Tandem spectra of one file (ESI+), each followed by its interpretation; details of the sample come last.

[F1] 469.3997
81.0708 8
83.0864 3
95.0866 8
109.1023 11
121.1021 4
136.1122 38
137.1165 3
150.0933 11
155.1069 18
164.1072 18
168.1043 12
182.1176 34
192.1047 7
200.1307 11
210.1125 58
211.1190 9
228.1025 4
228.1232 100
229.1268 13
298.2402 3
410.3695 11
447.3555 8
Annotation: Ranked ion formulas (unconfirmed): C27H53N2O4+ (62% of fragment height). Top candidate: [M+H]+ of C27H52N2O4. Assuming C27H53N2O4+: fragment formulas: 228.1232 C11H18NO4+, 210.1125 C11H16NO3+, 182.1176 C10H16NO2+, 164.1072 C10H14NO+, 155.1069 C9H15O2+, 136.1122 C9H14N+, 81.0708 C6H9+. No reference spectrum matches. Observed at 6.0 min.

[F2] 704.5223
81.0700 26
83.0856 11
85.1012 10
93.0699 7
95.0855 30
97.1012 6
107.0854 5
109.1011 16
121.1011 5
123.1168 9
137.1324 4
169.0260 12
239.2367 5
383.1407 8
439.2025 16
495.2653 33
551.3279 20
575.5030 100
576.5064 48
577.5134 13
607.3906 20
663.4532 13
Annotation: Tentatively CCCCC=CCC=CCCCCCCCC(=O)OC(COC(=O)CCCCCCCCCCCCCCCC)COP(=O)(O)OC or a related isomer (C38H71O8P, [M+NH4]+). Estimated probability 0.52. Observed at 6.0 min.
Fragment ions: m/z 81.0700 C6H9+; m/z 83.0856 C6H11+; m/z 85.1012 C6H13+; m/z 93.0699 C7H9+; m/z 95.0855 C7H11+; m/z 97.1012 C7H13+; m/z 107.0854 C8H11+; m/z 109.1011 C8H13+; m/z 121.1011 C9H13+; m/z 123.1168 C9H15+; m/z 137.1324 C10H17+; m/z 169.0260 C4H10O5P+; m/z 239.2367 C16H31O+; m/z 575.5030 C37H67O4+ loss of CH8NO4P
Ranked candidates for C38H71O8P [M+NH4]+: CCCCCC=CCC=CCCCCCCCC(=O)OC(COC(=O)CCCCCCCCCCCCCCC)COP(=O)(O)OC 0.30; CCCCC=CCC=CCCCCCCCC(=O)OC(COC(=O)CCCCCCCCCCCCCCCC)COP(=O)(O)OC 0.04; something else 0.66

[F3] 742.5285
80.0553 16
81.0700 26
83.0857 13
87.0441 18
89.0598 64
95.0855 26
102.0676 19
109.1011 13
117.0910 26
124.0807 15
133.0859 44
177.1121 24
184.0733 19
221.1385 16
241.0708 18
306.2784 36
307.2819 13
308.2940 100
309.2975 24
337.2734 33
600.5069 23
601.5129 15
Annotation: Best ion formula, uncertain: C41H75NO8P+. What was isolated is the M+2 isotope of that ion. Estimated probability 0.73. Observed at 5.9 min.

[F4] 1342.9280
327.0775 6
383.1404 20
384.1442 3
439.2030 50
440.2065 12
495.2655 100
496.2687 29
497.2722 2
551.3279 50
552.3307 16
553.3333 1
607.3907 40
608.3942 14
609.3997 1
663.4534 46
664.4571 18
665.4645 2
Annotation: Best ion formula, uncertain: C84H130NO8P2+. This ion alone may not settle the call. Observed at 5.9 min.

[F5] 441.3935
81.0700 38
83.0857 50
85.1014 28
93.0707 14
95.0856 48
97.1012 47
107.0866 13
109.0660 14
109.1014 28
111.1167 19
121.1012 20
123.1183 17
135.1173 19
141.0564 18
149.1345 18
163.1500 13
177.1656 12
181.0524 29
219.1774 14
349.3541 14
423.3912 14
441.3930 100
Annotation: Tentatively the lipid MG 24:1 (C27H52O4, [M+H]+). Estimated probability 0.58. Observed at 5.9 min.
Fragment ions: m/z 81.0700 C6H9+; m/z 83.0857 C6H11+; m/z 85.1014 C6H13+; m/z 93.0707 C7H9+; m/z 95.0856 C7H11+; m/z 97.1012 C7H13+; m/z 107.0866 C8H11+; m/z 109.1014 C8H13+; m/z 111.1167 C8H15+; m/z 121.1012 C9H13+; m/z 135.1173 C10H15+; m/z 441.3930 C27H53O4+ (precursor)

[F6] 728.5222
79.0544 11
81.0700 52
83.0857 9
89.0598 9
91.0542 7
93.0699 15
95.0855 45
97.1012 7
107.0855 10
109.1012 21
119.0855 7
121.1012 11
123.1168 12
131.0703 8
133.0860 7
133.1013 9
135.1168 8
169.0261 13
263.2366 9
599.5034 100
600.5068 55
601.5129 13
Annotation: Best ion formula, uncertain: C40H75NO8P+. Estimated probability 0.79. Observed at 6.0 min.
Fragment ions: m/z 79.0544 C6H7+; m/z 81.0700 C6H9+; m/z 83.0857 C6H11+; m/z 91.0542 C7H7+; m/z 93.0699 C7H9+; m/z 95.0855 C7H11+; m/z 97.1012 C7H13+; m/z 107.0855 C8H11+; m/z 109.1012 C8H13+; m/z 119.0855 C9H11+; m/z 121.1012 C9H13+; m/z 123.1168 C9H15+; m/z 131.0703 C6H11O3+; m/z 133.1013 C10H13+; m/z 135.1168 C10H15+; m/z 169.0261 C4H10O5P+; m/z 263.2366 C18H31O+; m/z 599.5034 C39H67O4+ loss of CH8NO4P

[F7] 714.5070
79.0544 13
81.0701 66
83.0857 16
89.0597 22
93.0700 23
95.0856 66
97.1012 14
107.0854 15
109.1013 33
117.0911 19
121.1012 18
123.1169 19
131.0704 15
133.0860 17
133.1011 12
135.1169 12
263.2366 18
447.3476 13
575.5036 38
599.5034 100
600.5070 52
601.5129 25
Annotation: Best ion formula, uncertain: C39H73NO8P+. Estimated probability 0.83. Observed at 5.9 min.
Fragment ions: m/z 79.0544 C6H7+; m/z 81.0701 C6H9+; m/z 83.0857 C6H11+; m/z 93.0700 C7H9+; m/z 95.0856 C7H11+; m/z 97.1012 C7H13+; m/z 107.0854 C8H11+; m/z 109.1013 C8H13+; m/z 117.0911 C6H13O2+; m/z 121.1012 C9H13+; m/z 123.1169 C9H15+; m/z 131.0704 C6H11O3+; m/z 133.1011 C10H13+; m/z 135.1169 C10H15+; m/z 263.2366 C18H31O+; m/z 447.3476 C28H47O4+; m/z 575.5036 C37H67O4+ loss of C2H6NO4P

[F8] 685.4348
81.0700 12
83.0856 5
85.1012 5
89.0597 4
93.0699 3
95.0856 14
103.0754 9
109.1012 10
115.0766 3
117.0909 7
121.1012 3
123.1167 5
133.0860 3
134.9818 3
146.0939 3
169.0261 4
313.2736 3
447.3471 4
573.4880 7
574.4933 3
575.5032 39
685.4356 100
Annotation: Composition C42H63NaO4P+; not identified further. This ion alone may not settle the call. Observed at 5.9 min.

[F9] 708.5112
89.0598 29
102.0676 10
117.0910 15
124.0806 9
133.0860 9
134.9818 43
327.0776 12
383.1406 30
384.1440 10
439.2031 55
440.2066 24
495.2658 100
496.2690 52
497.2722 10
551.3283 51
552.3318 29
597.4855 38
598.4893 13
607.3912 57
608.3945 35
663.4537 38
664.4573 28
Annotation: Neutral losses: C2H7N to 663.4537. Small ions: 89.0598 C4H9O2+. Ranked ion formulas (unconfirmed): C37H76NO7P2+ (91% of fragment height). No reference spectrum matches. Observed at 5.8 min.

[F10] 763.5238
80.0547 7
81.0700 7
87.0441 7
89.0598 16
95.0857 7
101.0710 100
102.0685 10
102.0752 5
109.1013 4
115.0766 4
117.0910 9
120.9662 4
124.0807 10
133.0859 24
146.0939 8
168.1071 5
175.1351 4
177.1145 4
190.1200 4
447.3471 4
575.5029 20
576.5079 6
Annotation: Best ion formula, uncertain: C42H77NaO8P+. This ion alone may not settle the call. Much of the strong signal is not assigned to this ion. Observed at 6.0 min.

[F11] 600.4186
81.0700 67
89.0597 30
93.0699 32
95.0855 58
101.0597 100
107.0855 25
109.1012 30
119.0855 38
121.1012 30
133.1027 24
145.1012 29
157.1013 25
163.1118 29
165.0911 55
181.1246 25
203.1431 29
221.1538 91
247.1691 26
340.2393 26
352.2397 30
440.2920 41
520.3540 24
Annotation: Small ions: 157.1013 C12H13+, 145.1012 C11H13+, 121.1012 C9H13+, 119.0855 C9H11+, 109.1012 C8H13+, 107.0855 C8H11+, 95.0855 C7H11+, 93.0699 C7H9+, 89.0597 C4H9O2+, 81.0700 C6H9+. No confident formula. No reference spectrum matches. Observed at 5.8 min.

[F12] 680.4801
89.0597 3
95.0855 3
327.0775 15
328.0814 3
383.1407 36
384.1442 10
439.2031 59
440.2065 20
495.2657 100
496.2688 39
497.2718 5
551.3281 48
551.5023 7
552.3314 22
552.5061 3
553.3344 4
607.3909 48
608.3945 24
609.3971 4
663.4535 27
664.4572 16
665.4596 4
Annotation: Likely Tris(2,4-di-tert-butylphenyl)phosphate, CC(C)(C)c1ccc(OP(=O)(Oc2ccc(C(C)(C)C)cc2C(C)(C)C)Oc2ccc(C(C)(C)C)cc2C(C)(C)C)c(C(C)(C)C)c1 (C42H63O4P, [M+NH4]+). Estimated probability 0.85. Observed at 5.8 min.
Fragment ions: m/z 327.0775 C18H16O4P+; m/z 383.1407 C22H24O4P+; m/z 439.2031 C26H32O4P+; m/z 495.2657 C30H40O4P+ loss of C12H27N; m/z 551.3281 C34H48O4P+ loss of C8H19N; m/z 607.3909 C38H56O4P+ loss of C4H11N; m/z 663.4535 C42H64O4P+ loss of NH3
Ranked candidates for C42H63O4P [M+NH4]+: Tris(2,4-di-tert-butylphenyl)phosphate, CC(C)(C)c1ccc(OP(=O)(Oc2ccc(C(C)(C)C)cc2C(C)(C)C)Oc2ccc(C(C)(C)C)cc2C(C)(C)C)c(C(C)(C)C)c1 0.85; something else 0.15

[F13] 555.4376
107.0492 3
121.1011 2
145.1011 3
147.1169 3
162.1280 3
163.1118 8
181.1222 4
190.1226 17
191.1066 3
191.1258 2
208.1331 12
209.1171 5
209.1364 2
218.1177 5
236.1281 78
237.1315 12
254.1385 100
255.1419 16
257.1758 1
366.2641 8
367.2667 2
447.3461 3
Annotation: Best ion formula, uncertain: C31H59N2O6+. Estimated probability 0.57. Observed at 5.9 min.
Fragment ions: m/z 163.1118 C11H15O+; m/z 181.1222 C11H17O2+; m/z 190.1226 C12H16NO+; m/z 208.1331 C12H18NO2+; m/z 209.1171 C12H17O3+; m/z 218.1177 C13H16NO2+; m/z 236.1281 C13H18NO3+; m/z 254.1385 C13H20NO4+; m/z 366.2641 C21H36NO4+ loss of C10H23NO2

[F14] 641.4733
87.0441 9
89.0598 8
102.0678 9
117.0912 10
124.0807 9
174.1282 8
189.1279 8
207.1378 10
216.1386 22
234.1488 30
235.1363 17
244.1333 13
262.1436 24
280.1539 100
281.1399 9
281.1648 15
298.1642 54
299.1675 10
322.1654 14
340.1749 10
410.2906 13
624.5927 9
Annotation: Best ion formula, uncertain: C35H65N2O8+. Estimated probability 0.67. Observed at 5.9 min.
Fragment ions: m/z 87.0441 C4H7O2+; m/z 117.0912 C6H13O2+; m/z 174.1282 C12H16N+; m/z 189.1279 C13H17O+; m/z 207.1378 C13H19O2+; m/z 216.1386 C14H18NO+; m/z 234.1488 C14H20NO2+; m/z 235.1363 C17H17N+•; m/z 244.1333 C15H18NO2+; m/z 262.1436 C15H20NO3+; m/z 280.1539 C15H22NO4+; m/z 281.1399 C15H21O5+; m/z 281.1648 C18H21N2O+; m/z 298.1642 C15H24NO5+; m/z 322.1654 C17H24NO5+; m/z 340.1749 C17H26NO6+; m/z 410.2906 C23H40NO5+

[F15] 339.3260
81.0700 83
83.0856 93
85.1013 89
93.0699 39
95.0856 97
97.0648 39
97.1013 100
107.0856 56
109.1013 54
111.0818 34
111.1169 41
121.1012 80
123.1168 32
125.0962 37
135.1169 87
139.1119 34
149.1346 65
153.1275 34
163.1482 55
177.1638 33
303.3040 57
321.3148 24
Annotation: Tentatively the lipid FA 18:1 ester of butanol (C22H42O2, [M+H]+). Estimated probability 0.65. Observed at 5.8 min.
Fragment ions: m/z 81.0700 C6H9+; m/z 83.0856 C6H11+; m/z 85.1013 C6H13+; m/z 93.0699 C7H9+; m/z 95.0856 C7H11+; m/z 97.0648 C6H9O+; m/z 97.1013 C7H13+; m/z 107.0856 C8H11+; m/z 109.1013 C8H13+; m/z 111.1169 C8H15+; m/z 121.1012 C9H13+; m/z 123.1168 C9H15+; m/z 125.0962 C8H13O+; m/z 135.1169 C10H15+; m/z 139.1119 C9H15O+; m/z 153.1275 C10H17O+ loss of C12H26O; m/z 163.1482 C12H19+ loss of C10H24O2; m/z 177.1638 C13H21+ loss of C9H22O2; m/z 303.3040 C22H39+ loss of 2 H2O; m/z 321.3148 C22H41O+ loss of H2O

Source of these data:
Species: Zea mays with Bacillus subtilis
Instrument: Q-Exactive
Preparation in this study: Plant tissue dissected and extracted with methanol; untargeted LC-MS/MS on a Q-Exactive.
Extract: methanol
Material: corn plant tissue
Treatment: Bacillus subtilis inoculation
Project: Corn-Bacillus Interaction V
